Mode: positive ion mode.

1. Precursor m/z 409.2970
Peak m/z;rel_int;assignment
355.264;100;C24H35O2+ (loss of 3 H2O)
373.279;34;
391.286;18;C24H39O4+ (loss of H2O)
407.189;17;
356.269;15;
389.272;13;
357.270;12;
159.117;12;C12H15+
176.152;11;
309.255;8;
301.223;8;
371.253;8;
199.147;8;
213.161;8;
Call: Ion C24H41O5+, likely [M+H]+ of C24H40O5; structure open. Likely class: Steroids and steroid derivatives. Retention time: 5.8 min.

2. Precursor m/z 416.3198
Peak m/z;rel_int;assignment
357.278;100;C24H37O2+ (loss of C2H5NO)
397.313;49;
398.317;19;
173.133;13;C13H17+
135.114;12;
121.102;11;C9H13+
229.158;10;C16H21O+
375.290;10;C24H39O3+ (loss of C2H3N)
107.088;9;
217.197;9;C16H25+
339.270;9;C24H35O+ (loss of C2H7NO2)
119.089;9;
358.289;7;
207.141;7;
Call: Best ion formula, uncertain: C26H42NO3+. Likely class: Steroids and steroid derivatives. A better scan would help confirm this. Retention time: 5.9 min.

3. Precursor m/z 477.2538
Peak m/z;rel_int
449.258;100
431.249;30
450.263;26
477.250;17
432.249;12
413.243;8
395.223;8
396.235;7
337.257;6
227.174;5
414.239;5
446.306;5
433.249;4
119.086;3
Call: Mass differences fit CO to 449.258, CH2O2 to 431.249. Formula: undetermined. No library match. Retention time: 6.0 min.

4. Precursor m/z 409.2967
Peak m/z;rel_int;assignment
355.262;100;C24H35O2+ (loss of 3 H2O)
373.275;57;C24H37O3+ (loss of 2 H2O)
356.267;18;
337.206;17;
337.256;14;C24H33O+ (loss of H8O4)
273.179;14;
213.163;13;C16H21+
374.279;12;
407.276;11;
309.259;11;C23H33+
141.072;10;
255.207;10;
161.133;10;C12H17+
367.215;10;
Call: Ion C24H41O5+, likely [M+H]+ of C24H40O5; structure open. Likely class: Steroids and steroid derivatives. Retention time: 5.8 min.
Candidates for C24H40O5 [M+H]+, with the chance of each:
- cholic acid, CC(CCC(=O)O)C1CCC2C3C(O)CC4CC(O)CCC4(C)C3CC(O)C12C 22%
- Muricholic acid, CC(CCC(=O)O)C1CCC2C3C(O)C(O)C4CC(O)CCC4(C)C3CCC12C 8%
- none of these 70%

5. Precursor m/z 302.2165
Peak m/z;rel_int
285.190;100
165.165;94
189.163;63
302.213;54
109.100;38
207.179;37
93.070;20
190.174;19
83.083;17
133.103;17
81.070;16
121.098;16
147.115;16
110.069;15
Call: Mass differences fit NH3 to 285.190. Low-mass fragments fit 165.165 C12H21+, 93.070 C7H9+, 81.070 C6H9+. Tentative formulas, best first: C16H32NO2S+ 0.21. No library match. Retention time: 6.0 min.

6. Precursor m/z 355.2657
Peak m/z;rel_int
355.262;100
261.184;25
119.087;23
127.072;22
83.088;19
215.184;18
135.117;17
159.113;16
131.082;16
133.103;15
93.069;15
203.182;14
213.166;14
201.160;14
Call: The ion is C24H35O2+. A better scan would help confirm this. Much of the strong signal is not assigned to this ion. Retention time: 5.8 min.

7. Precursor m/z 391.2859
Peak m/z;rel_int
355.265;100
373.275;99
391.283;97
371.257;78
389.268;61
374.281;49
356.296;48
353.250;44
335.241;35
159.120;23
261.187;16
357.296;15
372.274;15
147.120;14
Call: Ion C24H39O4+, likely [M+H]+ of C24H38O4; structure open. Retention time: 6.1 min.

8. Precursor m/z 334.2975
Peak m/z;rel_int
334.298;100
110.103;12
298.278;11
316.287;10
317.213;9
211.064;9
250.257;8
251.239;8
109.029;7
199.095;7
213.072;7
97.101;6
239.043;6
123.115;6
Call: Best ion formula, uncertain: C18H40NO4+. A better scan would help confirm this. Retention time: 6.1 min.

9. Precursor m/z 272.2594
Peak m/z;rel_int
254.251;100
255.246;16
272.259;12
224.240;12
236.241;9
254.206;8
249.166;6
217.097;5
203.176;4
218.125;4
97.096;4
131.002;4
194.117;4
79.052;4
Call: The ion is C16H34NO2+. A better scan would help confirm this. Retention time: 6.1 min.

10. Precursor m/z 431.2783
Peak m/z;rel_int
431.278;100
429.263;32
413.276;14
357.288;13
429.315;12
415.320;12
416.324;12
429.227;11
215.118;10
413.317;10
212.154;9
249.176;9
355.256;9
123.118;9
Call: The ion is C24H40NaO5+. Another ion of the same compound would help confirm this. Retention time: 6.0 min.

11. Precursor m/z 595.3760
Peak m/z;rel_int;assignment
337.253;100;C24H33O+
205.099;97;C11H13N2O2+
541.343;94;C35H45N2O3+ (loss of 3 H2O)
559.360;90;
595.372;85;C35H51N2O6+ (precursor)
577.364;79;C35H49N2O5+ (loss of H2O)
188.073;63;
227.142;40;
578.368;38;
542.343;36;
189.075;31;
495.343;29;C27H47N2O6+
560.342;28;
189.127;26;C13H17O+
Call: Tentatively Trp-CA, CC(CCC(=O)NC(Cc1c[nH]c2ccccc12)C(=O)O)C1CCC2C3C(O)CC4CC(O)CCC4(C)C3CC(O)C12C (C35H50N2O6, [M+H]+). Likely class: Steroids and steroid derivatives. Retention time: 6.1 min.
Candidates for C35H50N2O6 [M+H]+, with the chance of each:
- Trp-CA, CC(CCC(=O)NC(Cc1c[nH]c2ccccc12)C(=O)O)C1CCC2C3C(O)CC4CC(O)CCC4(C)C3CC(O)C12C 64%
- CC(CCC(=O)n1cc(CC(N)C(=O)O)c2ccccc21)C1CCC2C3C(O)CC4CC(O)CCC4(C)C3CC(O)C12C 4%
- none of these 32%

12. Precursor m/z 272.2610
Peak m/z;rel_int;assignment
254.248;100;C16H32NO+ (loss of H2O)
255.253;14;
241.113;14;
248.044;13;
252.136;11;
218.862;11;
236.245;11;
256.260;10;
264.867;10;
133.101;10;C10H13+
134.085;10;
231.128;10;
191.121;9;
265.150;9;
Call: Ion C16H34NO2+, likely [M+H]+ of C16H33NO2; structure open. A better scan would help confirm this. Retention time: 6.1 min.

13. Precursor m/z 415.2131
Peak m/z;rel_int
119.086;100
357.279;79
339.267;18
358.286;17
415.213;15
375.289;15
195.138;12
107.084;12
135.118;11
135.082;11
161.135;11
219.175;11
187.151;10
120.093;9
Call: Best ion formula, uncertain: C24H31O6+. Retention time: 6.2 min.

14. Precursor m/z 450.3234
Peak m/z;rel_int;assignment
414.301;100;C26H40NO3+ (loss of 2 H2O)
432.315;27;
415.303;22;
339.271;12;C24H35O+
450.322;9;
321.258;8;C24H33+
135.119;7;
161.134;7;
215.183;6;
394.264;6;
158.082;6;C7H12NO3+ from *C(C)CCC(=O)NCC(=O)O
229.159;5;C16H21O+
433.316;5;
357.282;4;C24H37O2+ (loss of C2H7NO3)
Call: [M+H]+ of C26H43NO5, probably glycodeoxycholic acid, CC(CCC(=O)NCC(=O)O)C1CCC2C3CCC4CC(O)CCC4(C)C3CC(O)C12C. Likely class: Steroids and steroid derivatives. A better scan would help confirm this. Retention time: 6.0 min.
Candidates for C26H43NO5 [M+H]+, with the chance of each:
- glycodeoxycholic acid, CC(CCC(=O)NCC(=O)O)C1CCC2C3CCC4CC(O)CCC4(C)C3CC(O)C12C 74%
- none of these 26%

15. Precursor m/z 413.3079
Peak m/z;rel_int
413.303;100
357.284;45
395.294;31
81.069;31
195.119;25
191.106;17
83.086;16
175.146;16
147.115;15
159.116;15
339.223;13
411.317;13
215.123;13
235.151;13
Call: The ion is C27H41O3+. A better scan would help confirm this. Retention time: 5.8 min.

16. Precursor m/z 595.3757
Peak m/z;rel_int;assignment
541.344;100;C35H45N2O3+ (loss of 3 H2O)
337.254;75;C24H33O+
559.355;71;C35H47N2O4+ (loss of 2 H2O)
595.374;71;C35H51N2O6+ (precursor)
188.070;62;C11H10NO2+
205.098;50;C11H13N2O2+
577.366;40;C35H49N2O5+ (loss of H2O)
542.347;32;
159.093;29;C10H11N2+
560.364;22;C35H48N2O4+•
578.366;21;
209.138;16;C9H21O5+
130.067;11;
593.307;10;
Call: Tentatively Trp-CA, CC(CCC(=O)NC(Cc1c[nH]c2ccccc12)C(=O)O)C1CCC2C3C(O)CC4CC(O)CCC4(C)C3CC(O)C12C (C35H50N2O6, [M+H]+). Likely class: Steroids and steroid derivatives. Retention time: 6.1 min.
Candidates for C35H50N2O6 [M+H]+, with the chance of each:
- Trp-CA, CC(CCC(=O)NC(Cc1c[nH]c2ccccc12)C(=O)O)C1CCC2C3C(O)CC4CC(O)CCC4(C)C3CC(O)C12C 67%
- CC(CCC(=O)n1cc(CC(N)C(=O)O)c2ccccc21)C1CCC2C3C(O)CC4CC(O)CCC4(C)C3CC(O)C12C 4%
- none of these 29%

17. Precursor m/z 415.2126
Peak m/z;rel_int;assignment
119.085;100;C9H11+
357.280;26;
415.217;19;C24H31O6+ (precursor)
120.087;9;
358.286;9;
135.075;8;
281.138;5;C15H21O5+
147.069;5;
413.251;4;
413.310;4;
147.117;3;
159.116;3;
299.162;3;
135.118;3;
Call: Ion C24H31O6+, likely [M+H]+ of C24H30O6; structure open. Retention time: 6.2 min.
Candidates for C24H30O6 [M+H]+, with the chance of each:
- Austinoneol, C=C1C2(C)CC3=C(C)C4(C=CC(=O)OC4(C)C)CCC3(C)C1(C(=O)OC)C(=O)C2O 14%
- none of these 86%

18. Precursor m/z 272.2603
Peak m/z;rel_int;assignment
254.249;100;C16H32NO+ (loss of H2O)
255.254;18;
272.262;13;C16H34NO2+ (precursor)
224.239;5;C15H30N+ (loss of CH4O2)
81.067;5;
240.121;4;
248.134;3;
236.236;3;
254.211;3;
249.163;3;
266.081;3;
85.102;3;
96.081;3;
268.110;2;
Call: Ion C16H34NO2+, likely [M+H]+ of C16H33NO2; structure open. A better scan would help confirm this. Retention time: 6.1 min.
Candidates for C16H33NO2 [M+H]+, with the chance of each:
- 3-dehydrohexadecasphinganine, CCCCCCCCCCCCCC(=O)C(N)CO 11%
- none of these 89%

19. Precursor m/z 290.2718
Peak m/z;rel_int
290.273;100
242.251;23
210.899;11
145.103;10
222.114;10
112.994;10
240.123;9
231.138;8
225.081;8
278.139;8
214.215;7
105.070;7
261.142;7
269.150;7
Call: Formula: undetermined. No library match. Retention time: 5.8 min.

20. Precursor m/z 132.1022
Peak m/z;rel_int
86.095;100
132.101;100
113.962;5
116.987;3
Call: Best ion formula, uncertain: C6H14NO2+. A better scan would help confirm this. Retention time: 6.2 min.

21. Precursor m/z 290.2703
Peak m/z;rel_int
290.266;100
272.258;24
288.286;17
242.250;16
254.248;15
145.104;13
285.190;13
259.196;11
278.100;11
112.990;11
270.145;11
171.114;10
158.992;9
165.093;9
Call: Mass differences fit 2 H2O to 254.248. Formula: undetermined. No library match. Retention time: 5.8 min.

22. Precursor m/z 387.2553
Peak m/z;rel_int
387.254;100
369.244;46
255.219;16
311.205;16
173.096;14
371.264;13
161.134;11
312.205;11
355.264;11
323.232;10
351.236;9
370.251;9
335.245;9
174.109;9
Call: Best ion formula, uncertain: C24H35O4+. Retention time: 5.9 min.

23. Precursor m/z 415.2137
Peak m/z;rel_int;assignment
119.085;100;C9H11+
415.216;16;C24H31O6+ (precursor)
135.080;14;C9H11O+
358.281;14;
413.312;11;
161.131;10;
413.259;9;
120.085;8;
275.200;7;C18H27O2+
133.067;7;
133.101;7;C10H13+
145.097;7;
175.150;6;C13H19+
137.139;5;
Call: Ion C24H31O6+, likely [M+H]+ of C24H30O6; structure open. Retention time: 6.2 min.

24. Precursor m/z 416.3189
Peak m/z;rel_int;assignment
357.279;100;C24H37O2+ (loss of C2H5NO)
397.311;34;
358.281;23;
149.131;12;
147.117;11;C11H15+
161.133;8;C12H17+
215.181;8;C16H23+
414.270;8;
416.323;8;
175.154;7;
339.269;7;C24H35O+ (loss of C2H7NO2)
159.121;7;
398.319;6;
148.123;6;
Call: The ion is C26H42NO3+. Likely class: Steroids and steroid derivatives. A better scan would help confirm this. Retention time: 5.9 min.

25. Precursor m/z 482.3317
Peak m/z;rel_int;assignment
428.299;100;C27H42NOS+ (loss of 3 H2O)
482.331;66;C27H48NO4S+ (precursor)
446.309;56;C27H44NO2S+ (loss of 2 H2O)
464.320;31;C27H46NO3S+ (loss of H2O)
429.301;24;
337.253;18;C24H33O+
447.312;12;
75.024;10;
174.095;9;C8H16NOS+
465.324;8;
319.246;7;C21H35S+
227.145;7;
209.132;6;C16H17+
430.304;6;
Call: [M+H]+ of C27H47NO4S; a weak lead is CSCCNC(=O)CCC(C)C1CCC2C3C(O)CC4CC(O)CCC4(C)C3CC(O)C12C or something close to it. Likely class: Steroids and steroid derivatives. Retention time: 6.0 min.
Candidates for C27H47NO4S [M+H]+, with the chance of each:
- CSCCNC(=O)CCC(C)C1CCC2C3C(O)CC4CC(O)CCC4(C)C3CC(O)C12C 41%
- CSCCNC(=O)CCC(C)C1CCC2C3C(O)C(O)C4CC(O)CCC4(C)C3CCC12C 12%
- none of these 47%

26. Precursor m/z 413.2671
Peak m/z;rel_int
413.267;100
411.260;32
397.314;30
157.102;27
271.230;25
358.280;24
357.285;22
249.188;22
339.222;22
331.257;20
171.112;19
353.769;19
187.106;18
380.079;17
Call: Best ion formula, uncertain: C24H38NaO4+. A better scan would help confirm this. Much of the strong signal is not assigned to this ion. Retention time: 6.1 min.

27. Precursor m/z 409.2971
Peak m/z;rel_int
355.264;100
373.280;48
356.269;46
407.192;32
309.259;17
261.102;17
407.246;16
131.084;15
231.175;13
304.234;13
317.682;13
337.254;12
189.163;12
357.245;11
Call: Ion C24H41O5+, likely [M+H]+ of C24H40O5; structure open. Retention time: 5.9 min.

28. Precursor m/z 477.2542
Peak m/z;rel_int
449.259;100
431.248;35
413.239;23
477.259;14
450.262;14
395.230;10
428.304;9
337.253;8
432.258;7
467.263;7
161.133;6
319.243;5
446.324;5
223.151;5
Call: Mass differences fit CO to 449.259, CH2O2 to 431.248, CH2O2 + H2O to 413.239. Low-mass fragments fit 161.133 C12H17+. Tentative formulas, best first: C24H37N4O4S+ 0.18. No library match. Retention time: 6.0 min.

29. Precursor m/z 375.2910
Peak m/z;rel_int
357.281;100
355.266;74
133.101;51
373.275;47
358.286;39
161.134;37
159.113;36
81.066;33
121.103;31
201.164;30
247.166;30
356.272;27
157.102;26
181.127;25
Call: The ion is C24H39O3+. Retention time: 6.2 min.

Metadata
Species: Mus musculus
Acquired on: maXis
Preparation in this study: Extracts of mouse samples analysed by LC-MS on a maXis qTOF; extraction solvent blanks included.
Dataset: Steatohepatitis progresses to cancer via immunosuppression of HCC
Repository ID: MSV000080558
